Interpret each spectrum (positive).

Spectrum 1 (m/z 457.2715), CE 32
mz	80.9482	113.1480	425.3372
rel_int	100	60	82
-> Ion formula C26H42KO4+; adduct and structure open. Another ion of the same compound would help confirm this. tR 17.4 min.

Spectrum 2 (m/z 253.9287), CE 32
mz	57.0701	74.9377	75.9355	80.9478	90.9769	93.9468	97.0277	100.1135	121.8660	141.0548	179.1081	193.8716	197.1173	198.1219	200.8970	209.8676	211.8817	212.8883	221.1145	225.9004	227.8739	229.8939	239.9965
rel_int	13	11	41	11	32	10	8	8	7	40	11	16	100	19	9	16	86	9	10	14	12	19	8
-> Losses from the precursor: C3H6 to 211.8817. tR 17.4 min.

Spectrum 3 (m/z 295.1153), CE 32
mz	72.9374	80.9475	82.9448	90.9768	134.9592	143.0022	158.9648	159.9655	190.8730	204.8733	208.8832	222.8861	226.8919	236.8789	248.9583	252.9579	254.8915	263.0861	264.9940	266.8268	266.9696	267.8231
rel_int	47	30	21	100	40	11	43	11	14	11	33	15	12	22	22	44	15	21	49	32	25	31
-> Reads as inorganic or metal-containing ion. The spectrum may be mixed. tR 17.4 min.

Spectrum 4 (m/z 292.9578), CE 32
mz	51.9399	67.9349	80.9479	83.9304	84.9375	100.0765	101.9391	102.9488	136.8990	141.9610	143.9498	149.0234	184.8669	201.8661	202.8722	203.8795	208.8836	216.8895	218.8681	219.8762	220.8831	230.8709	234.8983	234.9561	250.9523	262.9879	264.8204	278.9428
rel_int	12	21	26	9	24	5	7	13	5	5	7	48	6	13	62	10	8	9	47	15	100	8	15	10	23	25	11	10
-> Reads as inorganic or metal-containing ion. tR 17.4 min.

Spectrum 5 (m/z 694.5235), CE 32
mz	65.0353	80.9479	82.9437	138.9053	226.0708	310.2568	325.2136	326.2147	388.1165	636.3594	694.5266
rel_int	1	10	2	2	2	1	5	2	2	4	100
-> Ion formula C38H73NNaO8+; adduct and structure open. Another ion of the same compound would help confirm this. tR 17.4 min.

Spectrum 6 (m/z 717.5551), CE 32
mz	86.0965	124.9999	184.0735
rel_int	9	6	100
assignment	C5H12N+	C2H6O4P+	C5H15NO4P+
-> C39H78N2O7P+; most likely C39H77N2O7P as [M+H]+. No structure assigned. tR 17.4 min.

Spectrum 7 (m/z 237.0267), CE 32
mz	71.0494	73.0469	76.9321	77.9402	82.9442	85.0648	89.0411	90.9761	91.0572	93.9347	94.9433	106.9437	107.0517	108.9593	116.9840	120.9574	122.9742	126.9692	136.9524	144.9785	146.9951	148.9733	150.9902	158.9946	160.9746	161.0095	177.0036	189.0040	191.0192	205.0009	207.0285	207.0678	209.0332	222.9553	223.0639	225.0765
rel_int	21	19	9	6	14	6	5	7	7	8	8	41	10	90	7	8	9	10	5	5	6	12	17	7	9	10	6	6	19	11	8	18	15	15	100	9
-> Low-mass fragments fit 85.0648 C5H9O+, 71.0494 C4H7O+. The spectrum may be mixed. tR 17.4 min.

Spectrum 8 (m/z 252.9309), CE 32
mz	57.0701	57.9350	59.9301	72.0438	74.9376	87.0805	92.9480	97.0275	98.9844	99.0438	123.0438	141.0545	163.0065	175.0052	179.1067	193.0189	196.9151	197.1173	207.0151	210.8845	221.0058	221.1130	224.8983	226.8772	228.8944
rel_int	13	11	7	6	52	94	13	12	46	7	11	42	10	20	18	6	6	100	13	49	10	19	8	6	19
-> Losses from the precursor: C3H6 to 210.8845. The spectrum may be mixed. tR 17.4 min.

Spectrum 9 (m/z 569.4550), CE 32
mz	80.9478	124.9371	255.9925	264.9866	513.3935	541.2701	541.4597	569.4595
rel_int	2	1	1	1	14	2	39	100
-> Losses from the precursor: CO to 541.4597, C4H8 to 513.3935. tR 17.4 min.

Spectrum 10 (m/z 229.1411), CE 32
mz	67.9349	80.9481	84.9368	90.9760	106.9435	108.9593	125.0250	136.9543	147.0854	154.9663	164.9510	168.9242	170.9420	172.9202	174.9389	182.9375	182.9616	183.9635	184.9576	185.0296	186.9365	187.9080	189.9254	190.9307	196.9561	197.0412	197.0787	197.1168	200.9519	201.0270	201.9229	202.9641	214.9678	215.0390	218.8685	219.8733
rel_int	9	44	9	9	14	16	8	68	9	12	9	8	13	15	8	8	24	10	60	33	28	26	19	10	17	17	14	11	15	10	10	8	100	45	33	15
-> Reads as inorganic or metal-containing ion. The spectrum may be mixed. tR 17.4 min.

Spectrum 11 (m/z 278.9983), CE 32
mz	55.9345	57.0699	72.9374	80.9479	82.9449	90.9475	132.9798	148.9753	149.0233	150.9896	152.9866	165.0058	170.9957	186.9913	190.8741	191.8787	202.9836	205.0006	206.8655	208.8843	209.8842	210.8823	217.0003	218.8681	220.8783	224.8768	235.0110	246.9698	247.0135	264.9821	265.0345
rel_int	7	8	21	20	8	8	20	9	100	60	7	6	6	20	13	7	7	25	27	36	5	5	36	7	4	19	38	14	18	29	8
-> Reads as inorganic or metal-containing ion. The spectrum may be mixed. tR 17.4 min.

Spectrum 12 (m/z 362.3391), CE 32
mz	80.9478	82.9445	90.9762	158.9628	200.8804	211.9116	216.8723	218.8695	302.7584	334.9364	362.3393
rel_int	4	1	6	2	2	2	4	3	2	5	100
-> Ion formula C22H45NNaO+; adduct and structure open. Another ion of the same compound would help confirm this. tR 17.4 min.

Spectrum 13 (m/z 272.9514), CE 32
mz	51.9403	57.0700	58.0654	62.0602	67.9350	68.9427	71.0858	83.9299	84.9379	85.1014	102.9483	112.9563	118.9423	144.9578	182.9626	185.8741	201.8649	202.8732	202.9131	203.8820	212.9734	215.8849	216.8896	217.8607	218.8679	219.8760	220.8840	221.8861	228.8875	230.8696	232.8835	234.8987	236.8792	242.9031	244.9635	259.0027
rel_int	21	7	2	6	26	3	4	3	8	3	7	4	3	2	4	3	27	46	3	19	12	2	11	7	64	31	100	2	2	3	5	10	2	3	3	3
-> Reads as inorganic or metal-containing ion. The spectrum may be mixed. tR 17.4 min.

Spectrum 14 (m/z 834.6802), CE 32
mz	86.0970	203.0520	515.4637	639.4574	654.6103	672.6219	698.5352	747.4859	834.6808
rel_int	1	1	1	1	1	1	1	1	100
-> Ion formula C48H93NNaO8+; adduct and structure open. Another ion of the same compound would help confirm this. tR 17.4 min.

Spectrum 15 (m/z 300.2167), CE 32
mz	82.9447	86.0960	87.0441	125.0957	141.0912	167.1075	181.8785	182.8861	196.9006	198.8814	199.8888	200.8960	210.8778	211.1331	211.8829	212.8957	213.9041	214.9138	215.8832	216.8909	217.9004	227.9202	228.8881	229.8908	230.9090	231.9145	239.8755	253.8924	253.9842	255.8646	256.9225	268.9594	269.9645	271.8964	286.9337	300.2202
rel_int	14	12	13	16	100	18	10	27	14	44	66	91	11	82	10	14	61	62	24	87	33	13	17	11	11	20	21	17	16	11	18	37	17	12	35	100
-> Low-mass fragments fit 141.0912 C8H13O2+, 87.0441 C4H7O2+, 86.0960 C5H12N+. The spectrum may be mixed. tR 17.4 min.

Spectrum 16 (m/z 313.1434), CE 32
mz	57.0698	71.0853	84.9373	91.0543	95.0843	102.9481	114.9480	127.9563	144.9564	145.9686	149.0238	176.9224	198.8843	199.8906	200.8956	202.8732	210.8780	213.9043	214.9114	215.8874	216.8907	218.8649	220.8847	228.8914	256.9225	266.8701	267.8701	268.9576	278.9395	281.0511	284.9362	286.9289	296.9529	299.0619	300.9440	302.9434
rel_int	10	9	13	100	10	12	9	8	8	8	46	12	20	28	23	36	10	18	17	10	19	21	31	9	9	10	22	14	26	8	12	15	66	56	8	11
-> Tentatively Benzyl butyl phthalate, CCCCOC(=O)c1ccccc1C(=O)OCc1ccccc1 or a related isomer (C19H20O4, [M+H]+). The spectrum may be mixed. tR 17.4 min.

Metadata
Sample origin: Homo sapiens
Acquired on: Thermo Q Exactive HF-X Orbitrap
Preparation in this study: Seminal plasma (50 µL) extracted with methanol containing tryptophan-d5, dried, reconstituted in water-methanol; reversed-phase UPLC HSS T3 C18, Q Exactive HF-X Orbitrap.
Study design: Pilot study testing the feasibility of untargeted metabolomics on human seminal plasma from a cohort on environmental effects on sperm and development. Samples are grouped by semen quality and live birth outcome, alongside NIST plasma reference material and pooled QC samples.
Sample: clinical group: normal semen quality; material: seminal plasma; birth outcome: Live birth; seminal quality: NSQ
Study: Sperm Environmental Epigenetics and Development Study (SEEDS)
